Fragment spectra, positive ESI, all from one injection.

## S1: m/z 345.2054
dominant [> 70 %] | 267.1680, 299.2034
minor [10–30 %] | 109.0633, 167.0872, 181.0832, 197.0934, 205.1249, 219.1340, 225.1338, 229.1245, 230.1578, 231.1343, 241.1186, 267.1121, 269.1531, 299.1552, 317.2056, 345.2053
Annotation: Ion C21H29O4+, likely [M+H]+ of C21H28O4; structure open. Much of the strong signal is not assigned to this ion. RT 4.5 min.

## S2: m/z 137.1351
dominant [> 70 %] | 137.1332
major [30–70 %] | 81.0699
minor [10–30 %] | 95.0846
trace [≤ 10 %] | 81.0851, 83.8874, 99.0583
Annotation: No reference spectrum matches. No formula scored well. RT 4.7 min.

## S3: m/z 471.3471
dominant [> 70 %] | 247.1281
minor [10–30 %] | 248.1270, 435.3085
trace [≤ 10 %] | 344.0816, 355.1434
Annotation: Ion formula C30H47O4+; adduct and structure open. A better scan would help confirm this. Much of the strong signal is not assigned to this ion. RT 4.7 min.

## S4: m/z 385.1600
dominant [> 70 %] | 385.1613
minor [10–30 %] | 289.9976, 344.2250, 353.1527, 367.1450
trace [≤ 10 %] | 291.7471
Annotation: Ion formula probably C20H26NaO6+. A better scan would help confirm this. RT 4.8 min.

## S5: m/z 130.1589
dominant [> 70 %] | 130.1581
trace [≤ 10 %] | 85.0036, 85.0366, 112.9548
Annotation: Ion formula C8H20N+; adduct and structure open. RT 4.9 min.

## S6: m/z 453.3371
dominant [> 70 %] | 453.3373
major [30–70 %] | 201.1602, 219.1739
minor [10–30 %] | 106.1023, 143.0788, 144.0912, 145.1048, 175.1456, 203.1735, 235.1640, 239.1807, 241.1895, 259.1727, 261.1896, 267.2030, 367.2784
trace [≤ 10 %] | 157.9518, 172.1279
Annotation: Ion formula C30H45O3+; adduct and structure open. A better scan would help confirm this. Much of the strong signal is not assigned to this ion. RT 4.9 min.

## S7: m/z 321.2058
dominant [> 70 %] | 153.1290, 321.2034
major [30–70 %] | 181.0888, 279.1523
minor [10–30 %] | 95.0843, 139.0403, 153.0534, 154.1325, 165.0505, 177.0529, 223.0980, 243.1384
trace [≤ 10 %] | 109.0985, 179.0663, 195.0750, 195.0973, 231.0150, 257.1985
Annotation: Ion formula probably C19H29O4+. A better scan would help confirm this. Much of the strong signal is not assigned to this ion. RT 5.2 min.

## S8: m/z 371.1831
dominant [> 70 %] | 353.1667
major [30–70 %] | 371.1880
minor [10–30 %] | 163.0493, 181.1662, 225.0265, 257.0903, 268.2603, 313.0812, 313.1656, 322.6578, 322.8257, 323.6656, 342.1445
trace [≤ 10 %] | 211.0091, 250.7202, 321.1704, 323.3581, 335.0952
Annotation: Ion formula probably C20H28NaO5+. A better scan would help confirm this. Much of the strong signal is not assigned to this ion. RT 5.4 min.

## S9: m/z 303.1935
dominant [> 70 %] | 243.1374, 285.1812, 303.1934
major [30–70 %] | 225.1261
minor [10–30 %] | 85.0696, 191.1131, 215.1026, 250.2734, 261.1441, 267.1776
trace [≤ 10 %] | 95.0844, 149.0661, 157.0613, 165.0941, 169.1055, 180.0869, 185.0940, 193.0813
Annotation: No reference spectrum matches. No formula scored well. RT 5.5 min.

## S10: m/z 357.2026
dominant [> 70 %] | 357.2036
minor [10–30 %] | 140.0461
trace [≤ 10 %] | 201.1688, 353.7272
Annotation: Ion formula probably C20H30NaO4+. This ion alone may not settle the call. RT 5.7 min.

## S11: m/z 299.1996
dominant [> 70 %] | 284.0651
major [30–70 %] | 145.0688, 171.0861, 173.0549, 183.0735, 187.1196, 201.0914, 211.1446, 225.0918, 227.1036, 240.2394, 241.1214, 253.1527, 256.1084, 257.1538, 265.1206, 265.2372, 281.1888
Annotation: Ion formula probably C20H27O2+. Much of the strong signal is not assigned to this ion. RT 5.8 min.

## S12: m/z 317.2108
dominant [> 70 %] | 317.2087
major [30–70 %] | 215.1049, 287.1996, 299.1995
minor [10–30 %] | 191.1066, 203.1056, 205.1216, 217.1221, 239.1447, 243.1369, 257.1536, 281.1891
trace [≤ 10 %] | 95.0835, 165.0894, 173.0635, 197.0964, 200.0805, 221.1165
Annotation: Ion formula C20H29O3+; adduct and structure open. Class: Prenol lipids. (p = 1.00). RT 5.8 min.
Structure candidates, most likely first: CC1(C(=O)O)CCCC2(C)C3=CCC4CC3(CCC12)CC4(O)CO as [M+H-H2O]+: 30% | 11-Hydroxysugiol, CC(C)c1cc2c(c(O)c1O)C1(C)CCCC(C)(C)C1CC2=O as [M+H]+: 11% | 20-deoxocarnosol, CC(C)c1cc2c(c(O)c1O)C13CCCC(C)(C)C1CC2OC3 as [M+H]+: 4% | Royleanone, CC(C)C1=C(O)C2=C(C(=O)C1=O)C1(C)CCCC(C)(C)C1CC2 as [M+H]+: 4% | CC(C)c1cc2c(c(O)c1O)C13CCCC(C)(C)C1CC2CO3 as [M+H]+: 4% | something else: 47%
Peaks: m/z 317.2087 C20H29O3+ (precursor) | m/z 299.1995 C20H27O2+ (loss of H2O) | m/z 287.1996 C19H27O2+ (loss of CH2O) | m/z 281.1891 C20H25O+ (loss of 2 H2O) | m/z 257.1536 C17H21O2+ (loss of C3H8O) | m/z 243.1369 C16H19O2+ (loss of C4H10O) | m/z 221.1165 C13H17O3+ (loss of C7H12) | m/z 217.1221 C14H17O2+ | m/z 205.1216 C13H17O2+ | m/z 203.1056 C13H15O2+ | m/z 191.1066 C12H15O2+

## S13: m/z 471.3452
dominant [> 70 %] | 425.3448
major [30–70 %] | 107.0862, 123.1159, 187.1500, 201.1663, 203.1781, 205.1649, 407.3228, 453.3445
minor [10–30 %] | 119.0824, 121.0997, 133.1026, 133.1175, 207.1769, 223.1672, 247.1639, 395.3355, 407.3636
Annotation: Ion formula C30H47O4+; adduct and structure open. A better scan would help confirm this. RT 5.8 min.

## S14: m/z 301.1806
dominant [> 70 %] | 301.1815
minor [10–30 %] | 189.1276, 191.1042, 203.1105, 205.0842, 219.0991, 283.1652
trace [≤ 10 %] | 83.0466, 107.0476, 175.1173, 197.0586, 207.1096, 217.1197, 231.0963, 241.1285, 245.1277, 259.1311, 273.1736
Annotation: Ion formula probably C19H25O3+. RT 5.8 min.

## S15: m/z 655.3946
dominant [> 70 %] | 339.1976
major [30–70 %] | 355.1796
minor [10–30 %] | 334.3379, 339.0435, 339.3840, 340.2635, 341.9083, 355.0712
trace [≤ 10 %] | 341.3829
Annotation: Ion formula probably C40H56NaO6+. A better scan would help confirm this. RT 5.9 min.

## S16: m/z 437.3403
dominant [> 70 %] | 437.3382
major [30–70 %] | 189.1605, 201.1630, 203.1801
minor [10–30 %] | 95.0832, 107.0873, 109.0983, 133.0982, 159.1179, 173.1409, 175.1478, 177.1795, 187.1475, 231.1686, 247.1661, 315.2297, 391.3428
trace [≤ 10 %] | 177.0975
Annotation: Ion formula C30H45O2+; adduct and structure open. RT 6.0 min.

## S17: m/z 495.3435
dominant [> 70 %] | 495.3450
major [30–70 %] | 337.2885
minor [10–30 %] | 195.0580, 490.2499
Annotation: Ion formula C30H48NaO4+; adduct and structure open. RT 6.0 min.

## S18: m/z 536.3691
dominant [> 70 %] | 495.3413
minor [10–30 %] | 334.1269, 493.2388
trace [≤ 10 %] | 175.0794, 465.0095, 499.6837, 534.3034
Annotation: Ion formula probably C32H51NNaO4+. This ion alone may not settle the call. (p = 0.78). RT 6.0 min.
Peaks: m/z 495.3413 C30H48NaO4+ (loss of C2H3N)

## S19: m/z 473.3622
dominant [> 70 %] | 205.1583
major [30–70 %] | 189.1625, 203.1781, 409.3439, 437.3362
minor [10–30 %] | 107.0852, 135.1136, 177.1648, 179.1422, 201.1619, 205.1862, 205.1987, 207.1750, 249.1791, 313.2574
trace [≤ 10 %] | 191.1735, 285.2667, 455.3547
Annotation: Tentatively Maslinic acid, CC1(C)CCC2(C(=O)O)CCC3(C)C(=CCC4C5(C)CC(O)C(O)C(C)(C)C5CCC43C)C2C1 or a related isomer (C30H48O4, [M+H]+). Class: Prenol lipids. (p = 0.53). RT 6.1 min.
Peaks: m/z 409.3439 C29H45O+ (loss of CH2O2 + H2O) | m/z 207.1750 C14H23O+ | m/z 205.1583 C14H21O+ | m/z 203.1781 C15H23+ | m/z 189.1625 C14H21+ | m/z 179.1422 C12H19O+ | m/z 107.0852 C8H11+

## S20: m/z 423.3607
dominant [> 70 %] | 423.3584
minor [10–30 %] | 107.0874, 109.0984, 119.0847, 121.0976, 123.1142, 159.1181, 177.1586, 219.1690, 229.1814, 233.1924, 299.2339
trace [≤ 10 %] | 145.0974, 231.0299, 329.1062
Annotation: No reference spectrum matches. Tentative formulas, best first: C25H47N2O3+ (score 0.10, explains 59%). Low-mass fragments fit 119.0847 C9H11+. RT 6.2 min.

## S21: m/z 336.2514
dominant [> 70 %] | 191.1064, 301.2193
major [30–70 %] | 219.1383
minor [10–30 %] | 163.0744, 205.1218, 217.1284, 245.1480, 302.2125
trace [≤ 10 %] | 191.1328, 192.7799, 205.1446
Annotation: Ion formula probably C20H34NO3+. (p = 0.74). RT 6.2 min.
Peaks: m/z 302.2125 C19H28NO2+ (loss of CH6O) | m/z 219.1383 C14H19O2+ | m/z 205.1218 C13H17O2+ | m/z 191.1064 C12H15O2+ | m/z 163.0744 C10H11O2+

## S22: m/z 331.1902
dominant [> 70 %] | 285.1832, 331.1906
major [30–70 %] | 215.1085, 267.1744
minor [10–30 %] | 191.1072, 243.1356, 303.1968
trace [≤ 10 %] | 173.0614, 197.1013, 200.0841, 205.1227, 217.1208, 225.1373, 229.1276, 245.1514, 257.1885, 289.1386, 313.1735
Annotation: Tentatively Carnosol, CC(C)c1cc2c(c(O)c1O)C13CCCC(C)(C)C1CC2OC3=O or a related isomer (C20H26O4, [M+H]+). Class: Prenol lipids. (p = 0.57). RT 6.3 min.
Structure candidates for C20H26O4 [M+H]+, most likely first: Carnosol, CC(C)c1cc2c(c(O)c1O)C13CCCC(C)(C)C1CC2OC3=O: 25% | CC(C)c1cc(O)c2c(c1O)C1CC3C(C)(C)CCCC23C(=O)O1: 6% | CC(C)c1cc2c(c(O)c1O)C1C3CCC(C)(C)C1CC2OC3=O: 5% | CC(C)c1cc2c(c(O)c1O)C1(C(=O)O)CCCC3(C)CC31CC2: 4% | something else: 60%
Peaks: m/z 331.1906 C20H27O4+ (precursor) | m/z 303.1968 C19H27O3+ (loss of CO) | m/z 285.1832 C19H25O2+ (loss of CH2O2) | m/z 267.1744 C19H23O+ (loss of CH2O2 + H2O) | m/z 257.1885 C18H25O+ (loss of C2H2O3) | m/z 217.1208 C14H17O2+ | m/z 205.1227 C13H17O2+ | m/z 191.1072 C12H15O2+

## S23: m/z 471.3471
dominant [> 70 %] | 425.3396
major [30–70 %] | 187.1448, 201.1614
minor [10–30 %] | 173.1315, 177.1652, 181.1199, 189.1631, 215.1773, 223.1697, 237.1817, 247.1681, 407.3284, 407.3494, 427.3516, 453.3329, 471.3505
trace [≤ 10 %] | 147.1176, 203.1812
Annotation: Ion formula C30H47O4+; adduct and structure open. A better scan would help confirm this. RT 6.5 min.

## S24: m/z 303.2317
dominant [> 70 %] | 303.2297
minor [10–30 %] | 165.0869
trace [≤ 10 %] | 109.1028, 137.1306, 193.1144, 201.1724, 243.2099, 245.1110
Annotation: Ion formula probably C20H31O2+. RT 6.6 min.

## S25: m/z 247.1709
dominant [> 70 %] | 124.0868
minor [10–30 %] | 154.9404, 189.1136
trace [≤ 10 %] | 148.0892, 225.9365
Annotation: Ion formula probably C16H23O2+. A better scan would help confirm this. RT 6.6 min.

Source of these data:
Sample origin: Rosmarinus officinalis
MS platform: Maxis II qTOF
Method: Maxis II qTOF
Setting: plant zone 4
Material: flower
Study: Rosmarinus officinalis - Rosemary plant - 3D molecular cartography
